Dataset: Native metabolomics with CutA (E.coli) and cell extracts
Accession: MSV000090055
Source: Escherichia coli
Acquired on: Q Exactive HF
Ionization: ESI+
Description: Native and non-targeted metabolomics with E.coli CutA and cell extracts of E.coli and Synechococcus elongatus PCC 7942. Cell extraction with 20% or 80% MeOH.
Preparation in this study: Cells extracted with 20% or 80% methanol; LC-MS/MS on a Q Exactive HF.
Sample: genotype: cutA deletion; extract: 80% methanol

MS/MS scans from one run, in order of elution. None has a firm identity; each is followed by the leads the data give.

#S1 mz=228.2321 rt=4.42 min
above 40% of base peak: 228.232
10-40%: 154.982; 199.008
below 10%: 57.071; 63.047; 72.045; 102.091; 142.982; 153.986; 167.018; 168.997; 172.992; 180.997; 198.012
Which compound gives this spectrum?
Low-mass fragments fit 102.091 C5H12NO+, 72.045 C3H6NO+, 57.071 C4H9+.

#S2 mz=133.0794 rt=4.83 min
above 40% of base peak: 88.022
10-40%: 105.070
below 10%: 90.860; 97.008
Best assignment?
Tentatively Tetramethylthiourea, CN(C)C(=S)N(C)C (C5H12N2S, [M+H]+). Likely class: Thioureas.
Peak formulas, by exact mass: 88.022: C3H6NS+
Ranked candidates for C5H12N2S [M+H]+: Tetramethylthiourea, CN(C)C(=S)N(C)C: 53%; other: 47%

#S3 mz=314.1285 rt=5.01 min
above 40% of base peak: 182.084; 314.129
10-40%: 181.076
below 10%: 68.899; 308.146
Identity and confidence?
Tentative composition C20H16N3O+.
Peak formulas, by exact mass: 181.076: C12H9N2+; 182.084: C12H10N2+•; 314.129: precursor
Ranked candidates for C20H15N3O [M+H]+: 3-(9H-pyrido[3,4-b]indol-1-ylmethyl)-1,3-dihydroindol-2-one, O=C1Nc2ccccc2C1Cc1nccc2c1[nH]c1ccccc12: 22%; O=C1c2[nH]c3c(ccc4cccnc43)c2CCN1c1ccccc1: 6%; other: 72%

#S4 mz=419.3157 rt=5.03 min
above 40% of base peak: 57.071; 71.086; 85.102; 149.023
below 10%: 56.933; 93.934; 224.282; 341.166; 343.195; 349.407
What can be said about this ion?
Low-mass fragments fit 85.102 C6H13+, 71.086 C5H11+.

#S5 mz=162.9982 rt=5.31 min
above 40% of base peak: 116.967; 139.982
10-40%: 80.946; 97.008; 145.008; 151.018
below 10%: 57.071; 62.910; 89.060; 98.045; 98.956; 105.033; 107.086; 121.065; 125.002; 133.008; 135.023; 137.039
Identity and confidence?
No annotation.

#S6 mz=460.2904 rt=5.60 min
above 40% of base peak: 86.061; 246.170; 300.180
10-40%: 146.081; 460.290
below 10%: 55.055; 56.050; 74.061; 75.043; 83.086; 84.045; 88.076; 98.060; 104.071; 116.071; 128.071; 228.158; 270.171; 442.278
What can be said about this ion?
Tentative composition C23H42NO8+.
Peak formulas, by exact mass: 74.061: C3H8NO+; 83.086: C6H11+; 86.061: C4H8NO+; 88.076: C4H10NO+; 146.081: C6H12NO3+; 246.170: C12H24NO4+; 300.180: C15H26NO5+; 460.290: precursor
Ranked candidates for C23H41NO8 [M+H]+: C=CC(=O)OCCCCCCOC(=O)CCN(CCO)CCC(=O)OCCCCCCO (in silico): 12%; other: 88%

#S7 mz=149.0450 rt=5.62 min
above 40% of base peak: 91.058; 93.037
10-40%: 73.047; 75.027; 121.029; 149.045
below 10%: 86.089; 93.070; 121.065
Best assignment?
No annotation.

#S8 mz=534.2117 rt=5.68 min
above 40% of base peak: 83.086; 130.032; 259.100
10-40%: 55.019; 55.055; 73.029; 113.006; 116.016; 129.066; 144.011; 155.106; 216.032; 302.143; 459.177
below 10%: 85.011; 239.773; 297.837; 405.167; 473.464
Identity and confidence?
Low-mass fragments fit 83.086 C6H11+, 73.029 C3H5O2+. Ranked ion formulas (unconfirmed): C22H36N3O10S+, score 0.13.
